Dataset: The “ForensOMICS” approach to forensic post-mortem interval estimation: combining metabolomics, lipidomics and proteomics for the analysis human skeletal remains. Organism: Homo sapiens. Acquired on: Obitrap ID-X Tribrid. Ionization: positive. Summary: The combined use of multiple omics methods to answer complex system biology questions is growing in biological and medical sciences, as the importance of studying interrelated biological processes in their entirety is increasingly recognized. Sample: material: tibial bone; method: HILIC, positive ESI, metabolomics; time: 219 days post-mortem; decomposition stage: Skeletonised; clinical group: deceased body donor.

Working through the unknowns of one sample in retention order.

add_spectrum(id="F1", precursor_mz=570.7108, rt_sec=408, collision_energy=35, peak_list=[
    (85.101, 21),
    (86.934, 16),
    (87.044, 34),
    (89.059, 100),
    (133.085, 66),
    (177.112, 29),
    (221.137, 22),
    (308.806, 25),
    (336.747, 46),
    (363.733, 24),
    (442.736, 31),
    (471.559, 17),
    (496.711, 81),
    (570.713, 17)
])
Reads as inorganic or metal-containing ion. This scan alone may not settle the call. Confidence 0.78. The spectrum may be mixed.

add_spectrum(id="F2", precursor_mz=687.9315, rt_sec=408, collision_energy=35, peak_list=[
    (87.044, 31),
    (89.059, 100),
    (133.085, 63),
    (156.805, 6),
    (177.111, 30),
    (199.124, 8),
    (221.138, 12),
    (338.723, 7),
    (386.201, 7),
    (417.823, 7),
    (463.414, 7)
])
Not annotated. The spectrum may be mixed.

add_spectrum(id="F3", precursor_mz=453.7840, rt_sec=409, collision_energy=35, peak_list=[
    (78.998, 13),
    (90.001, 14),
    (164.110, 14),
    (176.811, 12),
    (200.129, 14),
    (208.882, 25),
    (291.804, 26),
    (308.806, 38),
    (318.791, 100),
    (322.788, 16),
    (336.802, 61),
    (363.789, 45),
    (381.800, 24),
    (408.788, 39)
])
Reads as inorganic or metal-containing ion. Confidence 0.80.

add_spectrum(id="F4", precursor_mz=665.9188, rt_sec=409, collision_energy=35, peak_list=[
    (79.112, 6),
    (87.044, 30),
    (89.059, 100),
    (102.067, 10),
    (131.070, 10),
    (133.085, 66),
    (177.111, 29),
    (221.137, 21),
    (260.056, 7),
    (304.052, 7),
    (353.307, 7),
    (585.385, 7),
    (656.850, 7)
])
No annotation. The spectrum may be mixed.

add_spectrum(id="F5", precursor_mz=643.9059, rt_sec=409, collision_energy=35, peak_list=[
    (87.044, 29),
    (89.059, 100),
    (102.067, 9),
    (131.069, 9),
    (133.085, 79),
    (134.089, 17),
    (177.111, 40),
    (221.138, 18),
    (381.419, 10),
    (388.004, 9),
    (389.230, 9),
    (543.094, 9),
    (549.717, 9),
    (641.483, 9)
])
No annotation. The spectrum may be mixed.

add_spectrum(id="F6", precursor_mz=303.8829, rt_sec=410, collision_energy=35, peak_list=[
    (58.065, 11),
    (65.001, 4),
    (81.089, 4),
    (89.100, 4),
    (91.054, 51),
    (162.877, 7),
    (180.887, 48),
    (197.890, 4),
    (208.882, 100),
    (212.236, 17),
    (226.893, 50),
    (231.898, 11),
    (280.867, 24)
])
Reads as inorganic or metal-containing ion. Confidence 0.80.

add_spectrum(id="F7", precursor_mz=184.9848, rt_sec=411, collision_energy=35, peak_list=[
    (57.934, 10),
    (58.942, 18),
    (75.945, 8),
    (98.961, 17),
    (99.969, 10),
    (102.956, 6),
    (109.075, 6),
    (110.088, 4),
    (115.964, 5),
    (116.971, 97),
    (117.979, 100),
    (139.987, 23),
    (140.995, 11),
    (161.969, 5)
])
Reads as inorganic or metal-containing ion. Confidence 0.80.

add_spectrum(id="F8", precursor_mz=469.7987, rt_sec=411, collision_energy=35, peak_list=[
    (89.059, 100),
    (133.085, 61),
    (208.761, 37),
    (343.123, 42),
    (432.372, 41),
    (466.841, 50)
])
Reads as inorganic or metal-containing ion. This scan alone may not settle the call. Confidence 0.78.

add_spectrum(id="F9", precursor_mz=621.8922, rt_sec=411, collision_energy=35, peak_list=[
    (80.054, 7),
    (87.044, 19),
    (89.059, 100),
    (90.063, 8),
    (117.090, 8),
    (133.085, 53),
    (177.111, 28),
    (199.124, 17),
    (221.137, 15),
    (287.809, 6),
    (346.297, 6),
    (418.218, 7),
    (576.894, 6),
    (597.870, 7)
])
No confident match or formula. The spectrum may be mixed.

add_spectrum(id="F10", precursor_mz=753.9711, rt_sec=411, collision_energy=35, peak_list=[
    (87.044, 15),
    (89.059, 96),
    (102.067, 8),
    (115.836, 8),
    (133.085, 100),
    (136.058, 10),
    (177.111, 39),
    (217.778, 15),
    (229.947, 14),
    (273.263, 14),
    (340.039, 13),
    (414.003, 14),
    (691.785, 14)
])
No annotation. The spectrum may be mixed.

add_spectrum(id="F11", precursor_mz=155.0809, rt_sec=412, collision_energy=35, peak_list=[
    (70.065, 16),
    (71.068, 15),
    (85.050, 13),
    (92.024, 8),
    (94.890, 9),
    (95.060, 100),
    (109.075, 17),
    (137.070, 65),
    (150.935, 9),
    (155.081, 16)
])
C7H11N2O2+; most likely C7H10N2O2 as [M+H]+. No structure assigned. This scan alone may not settle the call. Confidence 0.89.
Peak assignments: 155.081 C7H11N2O2+ (precursor); 137.070 C7H9N2O+; 109.075 C6H9N2+; 95.060 C5H7N2+; 70.065 C4H8N+

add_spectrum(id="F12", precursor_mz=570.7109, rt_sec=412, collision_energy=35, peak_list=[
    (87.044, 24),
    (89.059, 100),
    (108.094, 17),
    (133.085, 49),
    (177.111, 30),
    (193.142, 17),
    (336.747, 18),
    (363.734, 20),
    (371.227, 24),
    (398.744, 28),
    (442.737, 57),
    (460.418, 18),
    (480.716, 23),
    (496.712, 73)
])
Reads as inorganic or metal-containing ion. This scan alone may not settle the call. Confidence 0.78.

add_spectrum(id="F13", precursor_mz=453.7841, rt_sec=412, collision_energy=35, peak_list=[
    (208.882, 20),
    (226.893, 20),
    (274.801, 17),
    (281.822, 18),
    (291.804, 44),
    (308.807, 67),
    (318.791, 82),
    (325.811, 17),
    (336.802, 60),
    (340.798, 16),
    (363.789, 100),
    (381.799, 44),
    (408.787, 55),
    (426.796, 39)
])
Reads as inorganic or metal-containing ion. Confidence 0.80.

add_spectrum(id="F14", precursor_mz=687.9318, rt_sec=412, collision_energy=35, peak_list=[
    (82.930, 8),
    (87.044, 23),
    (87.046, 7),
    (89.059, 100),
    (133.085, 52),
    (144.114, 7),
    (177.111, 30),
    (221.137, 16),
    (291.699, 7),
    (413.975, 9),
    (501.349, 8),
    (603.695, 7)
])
No annotation. The spectrum may be mixed.

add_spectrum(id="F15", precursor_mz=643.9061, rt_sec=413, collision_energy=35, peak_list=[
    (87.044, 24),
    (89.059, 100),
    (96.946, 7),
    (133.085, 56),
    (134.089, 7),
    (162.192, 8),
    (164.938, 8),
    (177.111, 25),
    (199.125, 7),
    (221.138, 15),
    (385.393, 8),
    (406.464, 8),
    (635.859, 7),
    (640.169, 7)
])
Unassigned. The spectrum may be mixed.

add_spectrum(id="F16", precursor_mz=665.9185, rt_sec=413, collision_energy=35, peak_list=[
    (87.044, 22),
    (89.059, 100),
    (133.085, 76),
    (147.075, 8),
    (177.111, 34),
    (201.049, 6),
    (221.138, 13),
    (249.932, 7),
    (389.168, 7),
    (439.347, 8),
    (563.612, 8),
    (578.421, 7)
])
Unknown. The spectrum may be mixed.

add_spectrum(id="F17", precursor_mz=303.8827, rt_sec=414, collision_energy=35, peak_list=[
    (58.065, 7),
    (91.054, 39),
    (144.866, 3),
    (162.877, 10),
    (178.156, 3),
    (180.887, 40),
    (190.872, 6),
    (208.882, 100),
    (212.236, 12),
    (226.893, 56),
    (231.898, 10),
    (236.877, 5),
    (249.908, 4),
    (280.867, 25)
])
Reads as inorganic or metal-containing ion. Confidence 0.80.

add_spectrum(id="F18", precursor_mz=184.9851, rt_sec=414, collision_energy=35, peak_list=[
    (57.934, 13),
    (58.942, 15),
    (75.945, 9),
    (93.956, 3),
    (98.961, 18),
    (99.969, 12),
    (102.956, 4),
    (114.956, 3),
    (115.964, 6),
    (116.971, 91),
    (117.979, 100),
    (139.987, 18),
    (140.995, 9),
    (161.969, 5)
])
Reads as inorganic or metal-containing ion. Confidence 0.80.

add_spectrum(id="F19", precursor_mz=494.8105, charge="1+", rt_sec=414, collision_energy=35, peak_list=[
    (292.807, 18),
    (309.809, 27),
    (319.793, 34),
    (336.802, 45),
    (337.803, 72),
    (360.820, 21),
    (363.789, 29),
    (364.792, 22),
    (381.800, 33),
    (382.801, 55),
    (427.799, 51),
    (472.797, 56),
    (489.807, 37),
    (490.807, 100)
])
Reads as inorganic or metal-containing ion. Confidence 0.80.

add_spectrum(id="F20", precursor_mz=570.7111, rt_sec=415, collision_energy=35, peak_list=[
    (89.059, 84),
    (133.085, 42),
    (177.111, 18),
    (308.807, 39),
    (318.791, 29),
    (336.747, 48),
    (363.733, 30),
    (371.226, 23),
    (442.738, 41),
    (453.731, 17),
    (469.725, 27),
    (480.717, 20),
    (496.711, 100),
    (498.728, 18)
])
Reads as inorganic or metal-containing ion. This scan alone may not settle the call. Confidence 0.78.

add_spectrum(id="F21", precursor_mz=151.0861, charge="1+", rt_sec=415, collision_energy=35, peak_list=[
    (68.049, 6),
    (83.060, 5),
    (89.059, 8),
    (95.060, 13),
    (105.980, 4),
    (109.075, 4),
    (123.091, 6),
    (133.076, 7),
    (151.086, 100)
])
C8H11N2O+; most likely C8H10N2O as [M+H]+. No structure assigned. Confidence 0.74.
Ranked candidates for C8H10N2O [M+H]+: 7,8-Dihydro-3-methylpyrrolo[1,2-a]pyrimidin-2(6H)-one, Cc1cn2c(nc1=O)CCC2, p=0.36; 2-methyl-6,7-dihydro-5H-indazol-4-one, Cn1cc2c(n1)CCCC2=O, p=0.08; something else, p=0.56
Peak assignments: 151.086 C8H11N2O+ (precursor); 133.076 C8H9N2+; 123.091 C7H11N2+; 109.075 C6H9N2+; 95.060 C5H7N2+; 83.060 C4H7N2+; 68.049 C4H6N+

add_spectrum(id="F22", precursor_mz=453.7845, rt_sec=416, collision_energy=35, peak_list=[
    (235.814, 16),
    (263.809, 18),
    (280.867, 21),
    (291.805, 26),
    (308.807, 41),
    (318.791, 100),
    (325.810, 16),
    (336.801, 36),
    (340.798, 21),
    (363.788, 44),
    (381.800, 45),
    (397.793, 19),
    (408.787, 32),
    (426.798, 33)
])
Reads as inorganic or metal-containing ion. Confidence 0.80.

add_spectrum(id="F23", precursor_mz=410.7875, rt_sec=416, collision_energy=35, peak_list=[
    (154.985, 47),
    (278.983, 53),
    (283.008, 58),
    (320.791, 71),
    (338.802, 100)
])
Reads as inorganic or metal-containing ion. Confidence 0.65.

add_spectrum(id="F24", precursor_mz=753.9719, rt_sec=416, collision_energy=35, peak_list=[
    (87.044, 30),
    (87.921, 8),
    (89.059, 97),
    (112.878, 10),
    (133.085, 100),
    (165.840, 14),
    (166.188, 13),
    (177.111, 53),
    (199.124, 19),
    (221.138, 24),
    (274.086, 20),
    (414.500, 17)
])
Not annotated.

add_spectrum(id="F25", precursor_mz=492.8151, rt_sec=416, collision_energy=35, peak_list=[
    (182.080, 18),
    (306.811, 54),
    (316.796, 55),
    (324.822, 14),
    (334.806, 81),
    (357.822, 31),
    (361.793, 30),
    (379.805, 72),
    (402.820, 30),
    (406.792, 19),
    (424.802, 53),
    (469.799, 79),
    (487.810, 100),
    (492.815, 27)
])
Reads as inorganic or metal-containing ion. Confidence 0.80.

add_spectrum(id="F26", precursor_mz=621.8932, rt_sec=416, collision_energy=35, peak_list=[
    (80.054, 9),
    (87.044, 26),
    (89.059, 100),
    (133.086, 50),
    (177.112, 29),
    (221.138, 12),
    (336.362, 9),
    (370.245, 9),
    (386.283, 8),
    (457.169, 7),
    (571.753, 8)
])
Unassigned. The spectrum may be mixed.

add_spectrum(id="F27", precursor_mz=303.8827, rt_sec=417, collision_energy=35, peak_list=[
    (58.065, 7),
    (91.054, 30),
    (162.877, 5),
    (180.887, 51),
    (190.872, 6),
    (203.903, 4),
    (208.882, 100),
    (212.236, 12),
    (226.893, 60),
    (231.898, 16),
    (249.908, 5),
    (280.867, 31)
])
Reads as inorganic or metal-containing ion. Confidence 0.80.

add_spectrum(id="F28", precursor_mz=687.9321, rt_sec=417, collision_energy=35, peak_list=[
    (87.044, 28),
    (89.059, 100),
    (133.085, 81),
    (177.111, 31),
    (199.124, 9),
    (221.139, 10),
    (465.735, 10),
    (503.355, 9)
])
No confident match or formula. The spectrum may be mixed.

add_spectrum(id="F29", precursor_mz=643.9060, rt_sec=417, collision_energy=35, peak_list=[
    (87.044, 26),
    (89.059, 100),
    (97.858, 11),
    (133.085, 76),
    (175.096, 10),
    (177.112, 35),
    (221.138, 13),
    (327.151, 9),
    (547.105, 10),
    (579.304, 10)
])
Not annotated. The spectrum may be mixed.
